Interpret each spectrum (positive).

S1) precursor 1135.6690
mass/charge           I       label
    86.0965           7   C5H12N+
   104.1070          63  C5H14NO+
   146.9816           3
   184.0733          59 C5H15NO4P+
   508.2513           3
   532.2515           3
   550.3281           9
   567.3220           3
   568.3389         100
   569.3430           3
   591.3250           2
-> Best ion formula, uncertain: C60H101N2O14P2+. Likely class: Glycerophospholipids. Confidence 0.81.

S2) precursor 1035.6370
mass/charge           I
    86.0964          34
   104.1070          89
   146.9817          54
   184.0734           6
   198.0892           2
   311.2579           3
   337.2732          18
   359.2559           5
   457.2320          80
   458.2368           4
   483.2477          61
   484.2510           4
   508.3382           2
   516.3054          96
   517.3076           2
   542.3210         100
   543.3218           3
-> Low-mass fragments fit 104.1070 C5H14NO+, 86.0964 C5H12N+. Commonly read as 104.1070 (choline), though other structures fit. Formula: undetermined. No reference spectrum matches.

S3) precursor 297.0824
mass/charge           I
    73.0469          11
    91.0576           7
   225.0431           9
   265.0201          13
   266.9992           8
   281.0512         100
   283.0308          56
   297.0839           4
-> Likely iron adduct ion: FeC10H25O4S+. Confidence 0.68.

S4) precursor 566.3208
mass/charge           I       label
    86.0965          23   C5H12N+
   104.1070         100  C5H14NO+
   146.9818          23 C2H5NaO4P+
   361.2737           2
   383.2556           2
   463.2238           3
   507.2480          87 C25H41NaO7P+
   566.3212          32 C28H50NNaO7P+ (precursor)
-> A weak lead: LPC 20:4, C28H50NO7P, [M+Na]+. Confidence 0.54.

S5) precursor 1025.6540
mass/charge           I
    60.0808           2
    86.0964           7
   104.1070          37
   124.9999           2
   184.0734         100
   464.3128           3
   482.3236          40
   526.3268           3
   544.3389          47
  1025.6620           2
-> Low-mass fragments fit 104.1070 C5H14NO+, 86.0964 C5H12N+. Commonly read as 104.1070 (choline), though other structures fit. Formula: undetermined. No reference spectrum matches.

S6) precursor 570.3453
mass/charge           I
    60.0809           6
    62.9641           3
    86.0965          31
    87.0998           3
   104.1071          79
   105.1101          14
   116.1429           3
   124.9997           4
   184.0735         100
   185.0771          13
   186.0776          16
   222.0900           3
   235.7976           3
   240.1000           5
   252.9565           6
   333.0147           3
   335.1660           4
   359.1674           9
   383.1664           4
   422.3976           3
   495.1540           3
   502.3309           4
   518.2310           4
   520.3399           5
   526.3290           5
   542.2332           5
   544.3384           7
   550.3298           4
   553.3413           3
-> A weak lead: LPC 22:6, C30H50NO7P, [M+H]+. The selected precursor is its M+2 isotope peak. Confidence 0.59.

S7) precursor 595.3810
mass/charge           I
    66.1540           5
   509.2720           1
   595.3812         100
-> Composition C31H56NaO9+; not identified further. This ion alone may not settle the call.

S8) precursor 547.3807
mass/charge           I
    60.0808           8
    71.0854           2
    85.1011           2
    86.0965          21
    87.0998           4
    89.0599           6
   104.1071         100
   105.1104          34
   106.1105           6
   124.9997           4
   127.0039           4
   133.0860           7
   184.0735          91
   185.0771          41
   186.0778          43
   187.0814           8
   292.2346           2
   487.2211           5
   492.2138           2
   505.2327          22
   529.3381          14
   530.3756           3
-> Low-mass fragments fit 133.0860 C6H13O3+, 104.1071 C5H14NO+, 89.0599 C4H9O2+, 86.0965 C5H12N+, 60.0808 C3H10N+. Commonly read as 104.1071 (choline), though other structures fit. Formula: undetermined. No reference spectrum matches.

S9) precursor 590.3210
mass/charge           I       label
    59.0280           5
    86.0965          16   C5H12N+
   104.1070          92  C5H14NO+
   146.9818          15 C2H5NaO4P+
   385.2737           4
   407.2554           5
   487.2205           3
   531.2477         100 C27H41NaO7P+
   590.3213          28 C30H50NNaO7P+ (precursor)
-> A weak lead: LPC 22:6, C30H50NO7P, [M+Na]+. Confidence 0.61.

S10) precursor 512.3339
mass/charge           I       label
    56.9264           3
    60.0808           3
    86.0965          12   C5H12N+
   104.1070         100  C5H14NO+
   124.9997           4  C2H6O4P+
   184.0734          83 C5H15NO4P+
   258.1105           2
   494.3246           9 C24H49NO7P+
   512.3344          74 C24H51NO8P+ (precursor)
-> A weak lead: LPC 16:0;O, C24H50NO8P, [M+H]+. Confidence 0.99.

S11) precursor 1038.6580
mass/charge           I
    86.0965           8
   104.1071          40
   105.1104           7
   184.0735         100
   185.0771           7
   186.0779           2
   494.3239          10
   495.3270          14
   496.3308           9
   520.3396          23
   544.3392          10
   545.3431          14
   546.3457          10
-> Low-mass fragments fit 104.1071 C5H14NO+, 86.0965 C5H12N+. Commonly read as 104.1071 (choline), though other structures fit. Formula: undetermined. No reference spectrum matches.

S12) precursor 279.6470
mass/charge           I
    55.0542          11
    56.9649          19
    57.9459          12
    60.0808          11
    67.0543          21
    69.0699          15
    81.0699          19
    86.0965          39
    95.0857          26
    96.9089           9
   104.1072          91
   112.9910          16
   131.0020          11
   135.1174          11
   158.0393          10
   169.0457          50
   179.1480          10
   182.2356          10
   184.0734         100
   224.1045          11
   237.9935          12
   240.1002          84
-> Low-mass fragments fit 69.0699 C5H9+, 67.0543 C5H7+, 60.0808 C3H10N+, 55.0542 C4H7+. Formula: undetermined. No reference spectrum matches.

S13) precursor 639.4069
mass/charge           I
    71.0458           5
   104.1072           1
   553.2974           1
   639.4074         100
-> Composition C33H60NaO10+; not identified further. This ion alone may not settle the call.

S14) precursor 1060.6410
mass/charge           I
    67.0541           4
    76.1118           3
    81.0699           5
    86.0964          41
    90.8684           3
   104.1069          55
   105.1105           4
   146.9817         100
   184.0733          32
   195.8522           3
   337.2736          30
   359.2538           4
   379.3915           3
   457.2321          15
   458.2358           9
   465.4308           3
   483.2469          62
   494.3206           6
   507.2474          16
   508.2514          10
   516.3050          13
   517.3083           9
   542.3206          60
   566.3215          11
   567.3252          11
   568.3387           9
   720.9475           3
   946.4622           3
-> Low-mass fragments fit 104.1069 C5H14NO+, 86.0964 C5H12N+. Commonly read as 104.1069 (choline), though other structures fit. Formula: undetermined. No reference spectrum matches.

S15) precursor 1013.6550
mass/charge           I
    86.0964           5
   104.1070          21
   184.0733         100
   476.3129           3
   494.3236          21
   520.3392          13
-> Low-mass fragments fit 104.1070 C5H14NO+, 86.0964 C5H12N+. Commonly read as 104.1070 (choline), though other structures fit. Formula: undetermined. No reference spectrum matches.

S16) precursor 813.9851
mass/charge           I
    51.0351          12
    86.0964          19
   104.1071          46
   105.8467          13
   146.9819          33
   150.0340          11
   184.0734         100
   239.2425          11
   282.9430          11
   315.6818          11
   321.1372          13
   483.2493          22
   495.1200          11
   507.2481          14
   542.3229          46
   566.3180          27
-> Low-mass fragments fit 104.1071 C5H14NO+, 86.0964 C5H12N+. Commonly read as 104.1071 (choline), though other structures fit. Formula: undetermined. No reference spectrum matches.
